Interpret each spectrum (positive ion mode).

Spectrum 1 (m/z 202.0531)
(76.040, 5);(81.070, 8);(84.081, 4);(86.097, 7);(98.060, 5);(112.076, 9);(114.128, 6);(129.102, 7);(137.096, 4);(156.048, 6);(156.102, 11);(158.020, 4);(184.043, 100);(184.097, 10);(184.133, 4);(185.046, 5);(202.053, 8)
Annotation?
Ion C8H12NO3S+, likely [M+H]+ of C8H11NO3S; structure open. Confidence 0.78. RT = 0.9 min.
Peak assignments: 202.053 = C8H12NO3S+ precursor | 184.043 = C8H10NO2S+ loss of H2O | 156.048 = C7H10NOS+ loss of CH2O2 | 112.076 = C6H10NO+ loss of C2H2O2S | 98.060 = C5H8NO+ loss of C3H4O2S | 86.097 = C5H12N+ loss of C3O3S | 84.081 = C5H10N+ loss of C3H2O3S | 81.070 = C6H9+ loss of C2H3NO3S | 76.040 = C2H6NO2+ loss of C6H6OS

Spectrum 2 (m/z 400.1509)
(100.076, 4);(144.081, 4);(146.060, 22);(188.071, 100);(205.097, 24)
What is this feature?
Ranked ion formulas (unconfirmed): C20H22N3O6+ 0.68. Top candidate: [M+H]+ of C20H21N3O6. If C20H22N3O6+: assigned ions: 205.097 C11H13N2O2+, 188.071 C11H10NO2+, 146.060 C9H8NO+, 144.081 C10H10N+, 100.076 C5H10NO+. RT = 1.0 min

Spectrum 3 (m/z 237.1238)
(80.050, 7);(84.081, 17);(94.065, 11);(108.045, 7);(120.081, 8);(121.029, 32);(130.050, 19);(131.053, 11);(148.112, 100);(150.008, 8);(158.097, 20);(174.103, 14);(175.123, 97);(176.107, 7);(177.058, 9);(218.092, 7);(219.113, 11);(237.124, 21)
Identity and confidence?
The ion is C12H17N2O3+. Confidence 1.00. RT = 0.9 min.
Peak assignments: 237.124 = C12H17N2O3+ precursor | 219.113 = C12H15N2O2+ loss of H2O | 176.107 = C11H14NO+ loss of CH3NO2 | 175.123 = C11H15N2+ loss of CH2O3 | 158.097 = C11H12N+ loss of CH5NO3 | 148.112 = C10H14N+ loss of C2H3NO3 | 130.050 = C5H8NO3+ loss of C7H9N | 121.029 = C7H5O2+ loss of C5H12N2O | 120.081 = C8H10N+ loss of C4H7NO3 | 108.045 = C6H6NO+ loss of C6H11NO2 | 94.065 = C6H8N+ loss of C6H9NO3 | 84.081 = C5H10N+ loss of C7H7NO3 | 80.050 = C5H6N+ loss of C7H11NO3
Chance of each structure for C12H18N2O4 [M+H-H2O]+: pyrraline, NC(CCCCn1c(C=O)ccc1CO)C(=O)O, p=0.25 | none of these, p=0.75

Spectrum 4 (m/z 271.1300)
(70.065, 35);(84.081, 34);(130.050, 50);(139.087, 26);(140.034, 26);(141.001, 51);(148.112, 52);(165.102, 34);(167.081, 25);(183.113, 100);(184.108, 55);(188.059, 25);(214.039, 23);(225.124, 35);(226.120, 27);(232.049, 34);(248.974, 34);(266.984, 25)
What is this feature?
Ion C12H19N2O5+, likely [M+H]+ of C12H18N2O5; structure open. This scan alone may not settle the call. Confidence 0.74. RT = 0.8 min.
Peak assignments: 225.124 = C11H17N2O3+ loss of CH2O2 | 188.059 = C10H8N2O2+• | 183.113 = C9H15N2O2+ loss of C3H4O3 | 167.081 = C8H11N2O2+ loss of C4H8O3 | 165.102 = C9H13N2O+ loss of C3H6O4 | 148.112 = C10H14N+ loss of C2H5NO5 | 140.034 = C6H6NO3+ loss of C6H13NO2 | 139.087 = C7H11N2O+ loss of C5H8O4 | 130.050 = C5H8NO3+ loss of C7H11NO2 | 84.081 = C5H10N+ loss of C7H9NO5 | 70.065 = C4H8N+

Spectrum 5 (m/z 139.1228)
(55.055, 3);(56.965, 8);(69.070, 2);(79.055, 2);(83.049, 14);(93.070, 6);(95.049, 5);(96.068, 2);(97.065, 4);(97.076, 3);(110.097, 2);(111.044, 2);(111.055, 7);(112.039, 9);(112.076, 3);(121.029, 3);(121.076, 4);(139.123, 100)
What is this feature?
Best ion formula, uncertain: C8H15N2+. This scan alone may not settle the call. RT = 0.9 min

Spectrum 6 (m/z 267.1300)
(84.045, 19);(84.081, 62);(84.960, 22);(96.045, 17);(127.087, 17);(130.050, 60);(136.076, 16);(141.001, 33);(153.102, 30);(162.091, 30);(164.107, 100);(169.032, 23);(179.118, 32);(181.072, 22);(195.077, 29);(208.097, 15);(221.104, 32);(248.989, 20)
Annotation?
Small ions: 130.050 C5H8NO3+, 84.081 C5H10N+, 84.045 C4H6NO+. RT = 0.9 min

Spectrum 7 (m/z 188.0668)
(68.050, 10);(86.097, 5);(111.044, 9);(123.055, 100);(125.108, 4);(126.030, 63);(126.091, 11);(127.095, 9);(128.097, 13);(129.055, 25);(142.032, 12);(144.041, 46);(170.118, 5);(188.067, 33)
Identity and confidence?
The ion is C6H10N3O4+. RT = 0.8 min

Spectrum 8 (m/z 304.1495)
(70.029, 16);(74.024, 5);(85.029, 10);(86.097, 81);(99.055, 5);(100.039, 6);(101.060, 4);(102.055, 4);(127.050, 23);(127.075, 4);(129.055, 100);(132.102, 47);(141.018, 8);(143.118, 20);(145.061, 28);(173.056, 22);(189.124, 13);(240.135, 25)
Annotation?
Ion C12H22N3O6+, likely [M+H]+ of C12H21N3O6; structure open. This scan alone may not settle the call. Confidence 0.87. RT = 0.8 min.
Peak assignments: 240.135 = C11H18N3O3+ loss of CH2O2 + H2O | 189.124 = C8H17N2O3+ loss of C4H5NO3 | 173.056 = C6H9N2O4+ loss of C6H13NO2 | 145.061 = C5H9N2O3+ loss of C7H13NO3 | 143.118 = C7H15N2O+ loss of C5H7NO5 | 141.018 = C6H5O4+ loss of C6H17N3O2 | 132.102 = C6H14NO2+ loss of C6H8N2O4 | 129.055 = C6H9O3+ loss of C6H13N3O3 | 127.075 = C7H11O2+ loss of C5H11N3O4 | 127.050 = C5H7N2O2+ loss of C7H15NO4 | 102.055 = C4H8NO2+ | 101.060 = C5H9O2+ | 100.039 = C4H6NO2+ | 99.055 = C4H7N2O+ | 86.097 = C5H12N+ | 85.029 = C4H5O2+ | 74.024 = C2H4NO2+ | 70.029 = C3H4NO+

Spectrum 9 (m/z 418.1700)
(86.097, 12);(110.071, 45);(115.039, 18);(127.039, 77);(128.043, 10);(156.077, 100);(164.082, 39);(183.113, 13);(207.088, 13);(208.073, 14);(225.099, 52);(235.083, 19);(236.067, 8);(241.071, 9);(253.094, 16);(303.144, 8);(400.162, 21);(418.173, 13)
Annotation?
[M+H]+ of C19H23N5O6; a weak lead is NC(CC(=O)O)C(=O)NC(Cc1cnc[nH]1)C(=O)NC(Cc1ccccc1)C(=O)O or something close to it. Confidence 0.52. RT = 0.9 min.
Peak assignments: 418.173 = C19H24N5O6+ precursor | 400.162 = C19H22N5O5+ loss of H2O | 303.144 = C15H19N4O3+ loss of C4H5NO3 | 253.094 = C10H13N4O4+ loss of C9H11NO2 | 241.071 = C11H13O6+ loss of C8H11N5 | 236.067 = C10H10N3O4+ loss of C9H14N2O2 | 235.083 = C10H11N4O3+ loss of C9H13NO3 | 225.099 = C9H13N4O3+ loss of C10H11NO3 | 208.073 = C9H10N3O3+ | 183.113 = C9H15N2O2+ | 164.082 = C8H10N3O+ | 156.077 = C6H10N3O2+ | 127.039 = C6H7O3+ | 115.039 = C5H7O3+ | 110.071 = C5H8N3+ | 86.097 = C5H12N+
Chance of each structure for C19H23N5O6 [M+H]+: NC(CC(=O)O)C(=O)NC(Cc1cnc[nH]1)C(=O)NC(Cc1ccccc1)C(=O)O, p=0.26 | none of these, p=0.74

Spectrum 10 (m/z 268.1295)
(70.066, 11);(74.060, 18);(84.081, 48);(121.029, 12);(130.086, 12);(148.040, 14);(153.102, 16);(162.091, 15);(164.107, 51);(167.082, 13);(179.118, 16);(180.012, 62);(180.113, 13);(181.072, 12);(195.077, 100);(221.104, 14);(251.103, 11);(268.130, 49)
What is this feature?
Best ion formula, uncertain: C12H18N3O4+. This ion alone may not settle the call. Confidence 0.81. RT = 0.9 min.
Peak assignments: 268.130 = C12H18N3O4+ precursor | 251.103 = C12H15N2O4+ loss of NH3 | 195.077 = C9H11N2O3+ loss of C3H7NO | 180.113 = C9H14N3O+ loss of C3H4O3 | 179.118 = C10H15N2O+ loss of C2H3NO3 | 167.082 = C8H11N2O2+ loss of C4H7NO2 | 164.107 = C10H14NO+ loss of C2H4N2O3 | 162.091 = C10H12NO+ loss of C2H6N2O3 | 153.102 = C8H13N2O+ loss of C4H5NO3 | 148.040 = C8H6NO2+ loss of C4H12N2O2 | 130.086 = C6H12NO2+ loss of C6H6N2O2 | 121.029 = C7H5O2+ loss of C5H13N3O2 | 84.081 = C5H10N+ loss of C7H8N2O4 | 74.060 = C3H8NO+ loss of C9H10N2O3 | 70.066 = C4H8N+ loss of C8H10N2O4

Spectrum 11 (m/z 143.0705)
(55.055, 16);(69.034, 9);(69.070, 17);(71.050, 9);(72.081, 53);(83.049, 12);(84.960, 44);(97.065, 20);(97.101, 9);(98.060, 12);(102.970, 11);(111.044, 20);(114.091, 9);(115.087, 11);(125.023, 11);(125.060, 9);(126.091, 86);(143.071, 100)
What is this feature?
Best ion formula, uncertain: C7H11O3+. Some main peaks are unassigned, so the spectrum may be mixed. RT = 0.8 min

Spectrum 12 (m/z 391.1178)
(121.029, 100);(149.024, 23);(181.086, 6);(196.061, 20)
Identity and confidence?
Ranked ion formulas (unconfirmed): C15H23N2O8S+ 0.11. RT = 0.8 min

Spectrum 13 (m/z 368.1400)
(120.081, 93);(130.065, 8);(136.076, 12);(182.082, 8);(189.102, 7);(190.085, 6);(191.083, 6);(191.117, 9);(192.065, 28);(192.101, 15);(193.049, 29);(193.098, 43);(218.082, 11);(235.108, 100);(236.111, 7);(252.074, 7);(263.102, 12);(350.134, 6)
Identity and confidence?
Small ions: 130.065 C9H8N+, 120.081 C8H10N+. RT = 0.9 min

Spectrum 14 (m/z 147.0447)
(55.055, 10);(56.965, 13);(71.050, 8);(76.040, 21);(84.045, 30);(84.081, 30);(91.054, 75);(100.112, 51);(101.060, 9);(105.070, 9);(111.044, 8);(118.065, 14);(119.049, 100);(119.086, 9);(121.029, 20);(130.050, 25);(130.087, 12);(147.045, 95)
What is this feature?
Neutral losses: CO to 119.049. Small ions: 91.054 C7H7+, 84.081 C5H10N+, 84.045 C4H6NO+, 71.050 C4H7O+. RT = 0.8 min

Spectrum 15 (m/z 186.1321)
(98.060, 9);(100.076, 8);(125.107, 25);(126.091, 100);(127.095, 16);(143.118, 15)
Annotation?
Likely N-[3-(2-oxopyrrolidin-1-yl)propyl]acetamide, CC(=O)NCCCN1CCCC1=O (C9H16N2O2, [M+H]+). The selected precursor is its M+1 isotope peak. Confidence 0.72. RT = 0.8 min

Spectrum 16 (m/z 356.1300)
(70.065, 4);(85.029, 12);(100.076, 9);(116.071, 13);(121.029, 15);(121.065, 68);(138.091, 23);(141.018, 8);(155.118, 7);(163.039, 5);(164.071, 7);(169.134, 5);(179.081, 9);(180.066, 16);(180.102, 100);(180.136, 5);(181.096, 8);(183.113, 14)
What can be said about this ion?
Ranked ion formulas (unconfirmed): C11H22N3O10+ 0.16. Small ions: 116.071 C5H10NO2+, 85.029 C4H5O2+. RT = 0.8 min

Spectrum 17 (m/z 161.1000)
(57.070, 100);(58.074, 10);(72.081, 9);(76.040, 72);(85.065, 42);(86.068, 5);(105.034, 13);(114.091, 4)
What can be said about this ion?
Ion C7H14NO3+, likely [M+H]+ of C7H13NO3; structure open. The selected precursor is its M+1 isotope peak. Confidence 0.92. RT = 0.9 min

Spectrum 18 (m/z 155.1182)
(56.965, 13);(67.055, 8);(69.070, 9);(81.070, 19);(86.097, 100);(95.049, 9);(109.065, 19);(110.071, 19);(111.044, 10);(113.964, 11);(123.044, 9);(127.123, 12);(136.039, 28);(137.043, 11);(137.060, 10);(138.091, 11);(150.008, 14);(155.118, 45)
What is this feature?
Ion C8H15N2O+, likely [M+H]+ of C8H14N2O; structure open. Confidence 0.89. RT = 0.9 min.
Peak assignments: 155.118 = C8H15N2O+ precursor | 138.091 = C8H12NO+ loss of NH3 | 127.123 = C7H15N2+ loss of CO | 109.065 = C7H9O+ loss of CH6N2 | 95.049 = C6H7O+ loss of C2H8N2 | 86.097 = C5H12N+ loss of C3H3NO | 81.070 = C6H9+ loss of C2H6N2O | 69.070 = C5H9+ loss of C3H6N2O | 67.055 = C5H7+ loss of C3H8N2O

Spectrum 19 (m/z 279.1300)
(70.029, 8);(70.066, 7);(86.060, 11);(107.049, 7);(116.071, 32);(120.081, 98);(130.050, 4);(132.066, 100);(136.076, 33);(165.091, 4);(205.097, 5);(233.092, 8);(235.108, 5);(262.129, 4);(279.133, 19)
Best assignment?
Ranked ion formulas (unconfirmed): C9H19N4O6+ 0.52. Top candidate: [M+H]+ of C9H18N4O6. If C9H19N4O6+: main product ions: 136.076 C8H10NO+, 132.066 C5H10NO3+, 130.050 C5H8NO3+, 120.081 C8H10N+, 116.071 C5H10NO2+, 107.049 C7H7O+, 86.060 C4H8NO+, 70.066 C4H8N+, 70.029 C3H4NO+. RT = 0.8 min

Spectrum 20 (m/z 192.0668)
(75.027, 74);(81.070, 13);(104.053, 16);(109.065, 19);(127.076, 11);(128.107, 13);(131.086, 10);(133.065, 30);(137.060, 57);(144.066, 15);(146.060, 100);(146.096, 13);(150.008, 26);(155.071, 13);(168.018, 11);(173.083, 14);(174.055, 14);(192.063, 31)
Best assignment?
Best ion formula, uncertain: C10H10NO3+. RT = 0.8 min

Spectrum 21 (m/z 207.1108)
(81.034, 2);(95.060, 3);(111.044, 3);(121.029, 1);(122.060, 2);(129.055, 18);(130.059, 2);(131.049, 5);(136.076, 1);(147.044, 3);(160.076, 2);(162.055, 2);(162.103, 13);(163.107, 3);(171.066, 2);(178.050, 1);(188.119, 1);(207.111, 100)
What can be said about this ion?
Best ion formula, uncertain: C9H16N2NaO2+. This ion alone may not settle the call. RT = 0.8 min

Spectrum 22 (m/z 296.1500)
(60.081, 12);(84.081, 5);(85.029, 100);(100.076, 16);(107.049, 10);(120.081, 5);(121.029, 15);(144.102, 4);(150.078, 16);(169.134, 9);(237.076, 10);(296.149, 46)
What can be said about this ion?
Ion C15H22NO5+, likely [M+H]+ of C15H21NO5; structure open. Confidence 0.84. RT = 0.9 min.
Peak assignments: 296.149 = C15H22NO5+ precursor | 237.076 = C12H13O5+ loss of C3H9N | 144.102 = C7H14NO2+ loss of C8H8O3 | 121.029 = C7H5O2+ loss of C8H17NO3 | 120.081 = C8H10N+ loss of C7H12O5 | 107.049 = C7H7O+ loss of C8H15NO4 | 100.076 = C5H10NO+ loss of C10H12O4 | 85.029 = C4H5O2+ | 84.081 = C5H10N+ | 60.081 = C3H10N+
Chance of each structure for C15H21NO5 [M+H]+: 4-hydroxyphenylacetoylcarnitine, C[N+](C)(C)CC(CC(=O)[O-])OC(=O)Cc1ccc(O)cc1, p=0.26 | none of these, p=0.74

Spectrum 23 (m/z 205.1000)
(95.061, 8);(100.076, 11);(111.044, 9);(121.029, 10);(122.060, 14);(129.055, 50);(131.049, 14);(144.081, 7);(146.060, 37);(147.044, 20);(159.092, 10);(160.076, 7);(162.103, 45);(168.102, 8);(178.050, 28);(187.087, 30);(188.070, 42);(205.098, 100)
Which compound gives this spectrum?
Ion C11H13N2O2+, likely [M+H]+ of C11H12N2O2; structure open. Confidence 0.82. RT = 0.9 min.
Peak assignments: 205.098 = C11H13N2O2+ precursor | 188.070 = C11H10NO2+ loss of NH3 | 187.087 = C11H11N2O+ loss of H2O | 160.076 = C10H10NO+ loss of CH3NO | 159.092 = C10H11N2+ loss of CH2O2 | 147.044 = C9H7O2+ loss of C2H6N2 | 146.060 = C9H8NO+ loss of C2H5NO | 144.081 = C10H10N+ loss of CH3NO2 | 131.049 = C9H7O+ loss of C2H6N2O | 122.060 = C7H8NO+ loss of C4H5NO | 121.029 = C7H5O2+ loss of C4H8N2 | 111.044 = C6H7O2+ loss of C5H6N2 | 100.076 = C5H10NO+ loss of C6H3NO | 95.061 = C5H7N2+ loss of C6H6O2

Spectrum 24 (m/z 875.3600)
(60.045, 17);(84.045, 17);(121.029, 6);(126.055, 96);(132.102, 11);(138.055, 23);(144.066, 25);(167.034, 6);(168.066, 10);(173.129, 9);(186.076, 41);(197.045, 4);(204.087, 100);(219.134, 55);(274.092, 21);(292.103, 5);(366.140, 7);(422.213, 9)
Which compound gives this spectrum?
Best ion formula, uncertain: C34H59N4O22+. Confidence 0.68. RT = 1.0 min.
Peak assignments: 366.140 = C14H24NO10+ | 292.103 = C11H18NO8+ | 274.092 = C11H16NO7+ | 219.134 = C9H19N2O4+ | 204.087 = C8H14NO5+ | 186.076 = C8H12NO4+ | 173.129 = C8H17N2O2+ | 168.066 = C8H10NO3+ | 167.034 = C8H7O4+ | 144.066 = C6H10NO3+ | 138.055 = C7H8NO2+ | 132.102 = C6H14NO2+ | 126.055 = C6H8NO2+ | 121.029 = C7H5O2+ | 84.045 = C4H6NO+ | 60.045 = C2H6NO+

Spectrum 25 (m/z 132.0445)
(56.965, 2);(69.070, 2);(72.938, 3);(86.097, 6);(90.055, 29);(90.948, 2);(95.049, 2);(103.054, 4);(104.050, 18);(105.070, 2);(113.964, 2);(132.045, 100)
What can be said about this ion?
The ion is C8H6NO+. This ion alone may not settle the call. RT = 0.9 min

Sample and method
Source: Homo sapiens
Mass spectrometer: Q Exactive
Study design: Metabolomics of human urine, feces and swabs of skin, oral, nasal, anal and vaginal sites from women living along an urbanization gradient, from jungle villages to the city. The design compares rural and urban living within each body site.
Run details: method: C18 positive ESI, Q Exactive; extract: methanol; clinical group: healthy; material: urine
Study: Amerindians UrbanizationGradient
Keywords: feces, urine, skin, urban
Repository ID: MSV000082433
